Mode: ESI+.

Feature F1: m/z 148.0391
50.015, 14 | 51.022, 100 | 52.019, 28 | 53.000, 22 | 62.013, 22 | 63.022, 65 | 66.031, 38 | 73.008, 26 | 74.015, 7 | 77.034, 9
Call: Ion C8H6NO2+, likely [M+H]+ of C8H5NO2; structure open. Observed at 0.8 min.
Annotated peaks: 63.022 C5H3+ (loss of C3H3NO2); 52.019 C3H2N+ (loss of C5H4O2); 51.022 C4H3+ (loss of C4H3NO2)

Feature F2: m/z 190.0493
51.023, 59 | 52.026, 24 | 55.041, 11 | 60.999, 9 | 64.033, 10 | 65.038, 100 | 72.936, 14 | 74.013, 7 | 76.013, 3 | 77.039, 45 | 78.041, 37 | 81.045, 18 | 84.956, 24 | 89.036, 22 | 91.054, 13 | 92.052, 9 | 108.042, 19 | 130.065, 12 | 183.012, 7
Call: Best ion formula, uncertain: C10H8NO3+. Observed at 0.9 min.
Annotated peaks: 91.054 C7H7+ (loss of C3HNO3); 77.039 C6H5+; 65.038 C5H5+; 51.023 C4H3+

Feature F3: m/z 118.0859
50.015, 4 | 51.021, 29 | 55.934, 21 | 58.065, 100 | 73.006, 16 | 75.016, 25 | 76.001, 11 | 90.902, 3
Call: Composition C5H12NO2+; not identified further. A better scan would help confirm this. Much of the strong signal is not assigned to this ion. Observed at 0.9 min.

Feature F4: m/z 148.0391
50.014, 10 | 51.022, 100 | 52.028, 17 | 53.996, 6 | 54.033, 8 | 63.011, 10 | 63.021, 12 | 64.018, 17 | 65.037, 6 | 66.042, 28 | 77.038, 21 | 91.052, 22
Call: Ion C8H6NO2+, likely [M+H]+ of C8H5NO2; structure open. Observed at 0.9 min.
Annotated peaks: 77.038 C6H5+ (loss of C2HNO2); 64.018 C4H2N+ (loss of C4H4O2); 51.022 C4H3+ (loss of C4H3NO2)

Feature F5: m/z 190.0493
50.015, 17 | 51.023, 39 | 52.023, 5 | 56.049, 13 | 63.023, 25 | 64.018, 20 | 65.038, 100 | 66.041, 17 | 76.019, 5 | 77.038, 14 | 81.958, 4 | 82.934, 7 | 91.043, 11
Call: Candidate ion formulas, none certain: C10H8NO3+ 0.83. If right, neutral C10H7NO3, [M+H]+. If C10H8NO3+: fragment formulas: 77.038 C6H5+, 65.038 C5H5+, 64.018 C4H2N+, 63.023 C5H3+, 51.023 C4H3+. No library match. Observed at 0.7 min.

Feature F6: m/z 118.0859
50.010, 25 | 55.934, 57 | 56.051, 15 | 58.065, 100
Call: Best ion formula, uncertain: C5H12NO2+. Class: Carboxylic acids and derivatives. Observed at 0.8 min.
Annotated peaks: 58.065 C3H8N+ (loss of C2H4O2); 56.051 C3H6N+ (loss of C2H6O2)

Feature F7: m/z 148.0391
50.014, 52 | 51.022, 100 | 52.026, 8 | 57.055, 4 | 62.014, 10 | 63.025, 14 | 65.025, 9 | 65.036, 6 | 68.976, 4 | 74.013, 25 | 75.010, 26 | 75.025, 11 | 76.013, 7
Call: Ion C8H6NO2+, likely [M+H]+ of C8H5NO2; structure open. Observed at 0.9 min.
Annotated peaks: 51.022 C4H3+ (loss of C4H3NO2)

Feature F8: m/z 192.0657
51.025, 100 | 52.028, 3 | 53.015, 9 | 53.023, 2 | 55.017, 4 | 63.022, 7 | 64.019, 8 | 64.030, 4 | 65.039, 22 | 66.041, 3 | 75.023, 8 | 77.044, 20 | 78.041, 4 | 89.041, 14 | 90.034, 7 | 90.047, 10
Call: Composition C10H10NO3+; not identified further. A better scan would help confirm this. Much of the strong signal is not assigned to this ion. Observed at 1.0 min.

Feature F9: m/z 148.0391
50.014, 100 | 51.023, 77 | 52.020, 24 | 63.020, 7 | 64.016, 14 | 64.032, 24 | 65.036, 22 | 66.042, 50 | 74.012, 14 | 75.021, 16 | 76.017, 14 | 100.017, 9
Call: Ion C8H6NO2+, likely [M+H]+ of C8H5NO2; structure open. Observed at 0.9 min.
Annotated peaks: 51.023 C4H3+ (loss of C4H3NO2)

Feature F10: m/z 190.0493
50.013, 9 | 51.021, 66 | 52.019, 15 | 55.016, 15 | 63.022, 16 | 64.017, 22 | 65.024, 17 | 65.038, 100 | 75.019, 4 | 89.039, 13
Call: Fragments with one fitting formula: 89.039 C7H5+, 52.019 C3H2N+. No confident formula. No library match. Observed at 0.7 min.

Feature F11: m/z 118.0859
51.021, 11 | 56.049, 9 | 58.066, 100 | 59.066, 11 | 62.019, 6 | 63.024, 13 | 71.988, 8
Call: Best ion formula, uncertain: C5H12NO2+. Observed at 0.8 min.
Annotated peaks: 58.066 C3H8N+ (loss of C2H4O2); 56.049 C3H6N+ (loss of C2H6O2); 51.021 C4H3+ (loss of CH9NO2)

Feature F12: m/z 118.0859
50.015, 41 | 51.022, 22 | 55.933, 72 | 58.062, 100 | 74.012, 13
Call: Best ion formula, uncertain: C5H12NO2+. Much of the strong signal is not assigned to this ion. Observed at 0.9 min.

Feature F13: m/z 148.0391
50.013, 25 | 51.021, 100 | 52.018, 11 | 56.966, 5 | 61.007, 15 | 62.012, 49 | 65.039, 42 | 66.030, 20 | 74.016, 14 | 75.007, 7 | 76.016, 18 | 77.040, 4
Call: Ion C8H6NO2+, likely [M+H]+ of C8H5NO2; structure open. A better scan would help confirm this. Observed at 0.9 min.
Annotated peaks: 65.039 C5H5+ (loss of C3HNO2); 52.018 C3H2N+ (loss of C5H4O2); 51.021 C4H3+ (loss of C4H3NO2)

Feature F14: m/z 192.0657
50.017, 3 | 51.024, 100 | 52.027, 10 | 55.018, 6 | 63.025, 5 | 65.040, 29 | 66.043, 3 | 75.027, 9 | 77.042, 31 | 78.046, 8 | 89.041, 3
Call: Composition C10H10NO3+; not identified further. A better scan would help confirm this. Observed at 1.0 min.
Annotated peaks: 55.018 C3H3O+; 51.024 C4H3+

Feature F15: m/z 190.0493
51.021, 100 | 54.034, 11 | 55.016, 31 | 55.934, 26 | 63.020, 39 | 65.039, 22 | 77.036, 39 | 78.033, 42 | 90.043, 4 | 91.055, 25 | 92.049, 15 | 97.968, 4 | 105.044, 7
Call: Fragments with one fitting formula: 91.055 C7H7+, 65.039 C5H5+, 54.034 C3H4N+. No confident formula. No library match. Observed at 0.9 min.

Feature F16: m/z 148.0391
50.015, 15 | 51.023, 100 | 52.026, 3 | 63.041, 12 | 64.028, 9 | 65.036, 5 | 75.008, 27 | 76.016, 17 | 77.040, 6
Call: Ion C8H6NO2+, likely [M+H]+ of C8H5NO2; structure open. Observed at 0.9 min.
Annotated peaks: 51.023 C4H3+ (loss of C4H3NO2)

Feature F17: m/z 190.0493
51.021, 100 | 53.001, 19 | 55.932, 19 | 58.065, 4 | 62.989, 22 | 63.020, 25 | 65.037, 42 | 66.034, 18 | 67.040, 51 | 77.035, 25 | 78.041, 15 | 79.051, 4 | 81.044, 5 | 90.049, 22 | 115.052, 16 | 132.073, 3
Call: Candidate ion formulas, none certain: C10H8NO3+ 0.94. If right, neutral C10H7NO3, [M+H]+. If C10H8NO3+: fragments: 115.052 C9H7+, 66.034 C4H4N+, 65.037 C5H5+, 53.001 C3HO+, 51.021 C4H3+. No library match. Observed at 0.8 min.

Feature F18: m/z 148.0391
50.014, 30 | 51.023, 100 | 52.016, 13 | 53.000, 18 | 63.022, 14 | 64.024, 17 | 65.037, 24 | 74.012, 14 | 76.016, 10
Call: Best ion formula, uncertain: C8H6NO2+. A better scan would help confirm this. Observed at 0.9 min.
Annotated peaks: 63.022 C5H3+ (loss of C3H3NO2); 51.023 C4H3+ (loss of C4H3NO2)

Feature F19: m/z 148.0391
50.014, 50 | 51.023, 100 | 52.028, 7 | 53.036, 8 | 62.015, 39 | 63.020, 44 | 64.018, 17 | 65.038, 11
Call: Ion C8H6NO2+, likely [M+H]+ of C8H5NO2; structure open. Observed at 1.0 min.
Annotated peaks: 65.038 C5H5+ (loss of C3HNO2); 64.018 C4H2N+ (loss of C4H4O2); 51.023 C4H3+ (loss of C4H3NO2)

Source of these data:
Organism: Antarctic bacteria
MS platform: Agilent QTOF
Preparation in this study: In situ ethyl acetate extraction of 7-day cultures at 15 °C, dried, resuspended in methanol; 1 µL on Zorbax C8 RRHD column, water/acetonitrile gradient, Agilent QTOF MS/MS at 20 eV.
Medium: ISP4
Title: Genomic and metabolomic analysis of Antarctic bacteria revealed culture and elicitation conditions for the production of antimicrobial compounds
